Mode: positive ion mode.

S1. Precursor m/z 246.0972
strong (>30%): 76.0392 [C2H6NO2+] 79.0542 [C6H7+] 107.0490 [C7H7O+] 135.0439 [C8H7O2+] 210.0757 [C10H12NO4+ (2 H2O lost)] 228.0865 [C10H14NO5+ (H2O lost)]
medium (5-30%): 69.0697 [C5H9+] 72.0808 [C4H10N+] 80.9949 83.0492 [C5H7O+] 86.0965 [C5H12N+] 89.0994 95.0488 [C6H7O+] 95.0854 [C7H11+] 97.0647 [C6H9O+] 111.0440 [C6H7O2+] 121.0838 125.0595 [C7H9O2+] 129.1009 153.0548 [C8H9O3+ (C2H7NO3 lost)] 156.1671 171.0652 [C8H11O4+ (C2H5NO2 lost)] 182.0810 [C9H12NO3+ (CH2O2 + H2O lost)] 186.0761 [C8H12NO4+ (C2H4O2 lost)] 200.0907 [C9H14NO4+ (CH2O2 lost)]
Result: Tentatively the lipid FA 8:2;O3 amide of glycine (C10H15NO6, [M+H]+). Eluted at 1.8 min.

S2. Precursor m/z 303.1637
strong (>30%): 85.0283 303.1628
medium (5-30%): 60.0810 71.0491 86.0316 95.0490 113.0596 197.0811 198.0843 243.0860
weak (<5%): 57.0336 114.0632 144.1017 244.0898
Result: Best ion formula, uncertain: C14H24NO6+. The selected precursor is its M+1 isotope peak. Eluted at 3.0 min.

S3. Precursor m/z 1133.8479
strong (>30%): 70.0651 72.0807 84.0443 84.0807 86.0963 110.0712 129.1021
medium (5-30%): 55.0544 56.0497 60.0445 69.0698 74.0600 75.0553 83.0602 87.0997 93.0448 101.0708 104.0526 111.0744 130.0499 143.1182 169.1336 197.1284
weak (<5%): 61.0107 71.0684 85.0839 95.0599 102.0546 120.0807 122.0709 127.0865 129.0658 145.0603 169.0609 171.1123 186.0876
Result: Low-mass fragments fit 169.1336 C9H17N2O+, 143.1182 C7H15N2O+, 130.0499 C5H8NO3+, 129.1021 C6H13N2O+, 110.0712 C5H8N3+, 101.0708 C4H9N2O+, 93.0448 C5H5N2+, 86.0963 C5H12N+, 84.0807 C5H10N+, 84.0443 C4H6NO+, 83.0602 C4H7N2+, 75.0553 C2H7N2O+, 74.0600 C3H8NO+, 72.0807 C4H10N+, 70.0651 C4H8N+, 69.0698 C5H9+, 60.0445 C2H6NO+, 56.0497 C3H6N+, 55.0544 C4H7+. Formula: undetermined. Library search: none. Eluted at 4.1 min.

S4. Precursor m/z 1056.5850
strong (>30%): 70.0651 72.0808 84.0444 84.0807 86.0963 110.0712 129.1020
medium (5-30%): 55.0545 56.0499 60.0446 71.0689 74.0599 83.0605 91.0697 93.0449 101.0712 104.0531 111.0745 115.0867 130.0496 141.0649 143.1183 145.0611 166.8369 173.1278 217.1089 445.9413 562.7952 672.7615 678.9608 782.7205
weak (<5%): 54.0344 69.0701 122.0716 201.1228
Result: Low-mass fragments fit 145.0611 C5H9N2O3+, 143.1183 C7H15N2O+, 130.0496 C5H8NO3+, 129.1020 C6H13N2O+, 115.0867 C5H11N2O+, 110.0712 C5H8N3+, 101.0712 C4H9N2O+, 93.0449 C5H5N2+, 86.0963 C5H12N+, 84.0807 C5H10N+, 84.0444 C4H6NO+, 83.0605 C4H7N2+, 74.0599 C3H8NO+, 72.0808 C4H10N+, 70.0651 C4H8N+, 60.0446 C2H6NO+, 56.0499 C3H6N+, 55.0545 C4H7+. Formula: undetermined. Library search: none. Eluted at 4.2 min.

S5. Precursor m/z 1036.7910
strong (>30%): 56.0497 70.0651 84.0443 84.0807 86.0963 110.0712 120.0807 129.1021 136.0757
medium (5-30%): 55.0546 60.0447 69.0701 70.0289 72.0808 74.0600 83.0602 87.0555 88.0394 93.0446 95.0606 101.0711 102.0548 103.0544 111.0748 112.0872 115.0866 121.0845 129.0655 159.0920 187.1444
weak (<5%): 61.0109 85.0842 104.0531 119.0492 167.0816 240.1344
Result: Low-mass fragments fit 159.0920 C10H11N2+, 136.0757 C8H10NO+, 129.1021 C6H13N2O+, 129.0655 C5H9N2O2+, 120.0807 C8H10N+, 115.0866 C5H11N2O+, 110.0712 C5H8N3+, 103.0544 C8H7+, 102.0548 C4H8NO2+, 101.0711 C4H9N2O+, 95.0606 C5H7N2+, 93.0446 C5H5N2+, 88.0394 C3H6NO2+, 87.0555 C3H7N2O+, 86.0963 C5H12N+, 84.0807 C5H10N+, 84.0443 C4H6NO+, 83.0602 C4H7N2+, 74.0600 C3H8NO+, 72.0808 C4H10N+, 70.0651 C4H8N+, 70.0289 C3H4NO+, 69.0701 C5H9+, 60.0447 C2H6NO+, 56.0497 C3H6N+, 55.0546 C4H7+. Formula: undetermined. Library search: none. Eluted at 4.7 min.

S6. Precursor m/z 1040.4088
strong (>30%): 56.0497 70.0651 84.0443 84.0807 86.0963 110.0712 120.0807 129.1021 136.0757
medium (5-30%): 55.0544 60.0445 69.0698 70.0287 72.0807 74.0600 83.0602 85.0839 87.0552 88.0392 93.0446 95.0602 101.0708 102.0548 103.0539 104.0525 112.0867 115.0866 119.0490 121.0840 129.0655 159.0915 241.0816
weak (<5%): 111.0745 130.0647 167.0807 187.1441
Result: Low-mass fragments fit 159.0915 C10H11N2+, 136.0757 C8H10NO+, 129.1021 C6H13N2O+, 129.0655 C5H9N2O2+, 120.0807 C8H10N+, 115.0866 C5H11N2O+, 112.0867 C5H10N3+, 110.0712 C5H8N3+, 103.0539 C8H7+, 102.0548 C4H8NO2+, 101.0708 C4H9N2O+, 95.0602 C5H7N2+, 93.0446 C5H5N2+, 88.0392 C3H6NO2+, 87.0552 C3H7N2O+, 86.0963 C5H12N+, 84.0807 C5H10N+, 84.0443 C4H6NO+, 83.0602 C4H7N2+, 74.0600 C3H8NO+, 72.0807 C4H10N+, 70.0651 C4H8N+, 70.0287 C3H4NO+, 69.0698 C5H9+, 60.0445 C2H6NO+, 56.0497 C3H6N+, 55.0544 C4H7+. Formula: undetermined. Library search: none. Eluted at 4.8 min.

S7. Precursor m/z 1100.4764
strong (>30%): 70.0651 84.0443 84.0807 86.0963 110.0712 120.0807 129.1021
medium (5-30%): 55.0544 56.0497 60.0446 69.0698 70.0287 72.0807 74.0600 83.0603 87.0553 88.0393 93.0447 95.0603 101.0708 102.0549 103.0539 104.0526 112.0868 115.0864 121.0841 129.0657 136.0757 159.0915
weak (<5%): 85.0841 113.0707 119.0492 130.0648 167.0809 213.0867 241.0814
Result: Low-mass fragments fit 159.0915 C10H11N2+, 136.0757 C8H10NO+, 129.1021 C6H13N2O+, 129.0657 C5H9N2O2+, 120.0807 C8H10N+, 115.0864 C5H11N2O+, 112.0868 C5H10N3+, 110.0712 C5H8N3+, 103.0539 C8H7+, 102.0549 C4H8NO2+, 101.0708 C4H9N2O+, 95.0603 C5H7N2+, 93.0447 C5H5N2+, 88.0393 C3H6NO2+, 87.0553 C3H7N2O+, 86.0963 C5H12N+, 84.0807 C5H10N+, 84.0443 C4H6NO+, 83.0603 C4H7N2+, 74.0600 C3H8NO+, 72.0807 C4H10N+, 70.0651 C4H8N+, 70.0287 C3H4NO+, 69.0698 C5H9+, 60.0446 C2H6NO+, 56.0497 C3H6N+, 55.0544 C4H7+. Formula: undetermined. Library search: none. Eluted at 4.8 min.

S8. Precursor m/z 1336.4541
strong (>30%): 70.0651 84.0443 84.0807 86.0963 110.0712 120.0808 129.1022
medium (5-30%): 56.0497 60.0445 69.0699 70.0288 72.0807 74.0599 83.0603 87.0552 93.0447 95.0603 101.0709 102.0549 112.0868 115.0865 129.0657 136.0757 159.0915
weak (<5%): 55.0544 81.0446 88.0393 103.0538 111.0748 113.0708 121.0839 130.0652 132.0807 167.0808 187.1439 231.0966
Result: Low-mass fragments fit 159.0915 C10H11N2+, 136.0757 C8H10NO+, 129.1022 C6H13N2O+, 129.0657 C5H9N2O2+, 120.0808 C8H10N+, 115.0865 C5H11N2O+, 112.0868 C5H10N3+, 110.0712 C5H8N3+, 102.0549 C4H8NO2+, 101.0709 C4H9N2O+, 95.0603 C5H7N2+, 93.0447 C5H5N2+, 87.0552 C3H7N2O+, 86.0963 C5H12N+, 84.0807 C5H10N+, 84.0443 C4H6NO+, 83.0603 C4H7N2+, 74.0599 C3H8NO+, 72.0807 C4H10N+, 70.0651 C4H8N+, 70.0288 C3H4NO+, 69.0699 C5H9+, 60.0445 C2H6NO+, 56.0497 C3H6N+. Formula: undetermined. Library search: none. Eluted at 4.8 min.

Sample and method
Source: Mus musculus
Instrument: Q Exactive
Genotype: Baat knockout
Extract: 70% methanol
Material: liver
Title: BAAT knockout mouse metabolome
MassIVE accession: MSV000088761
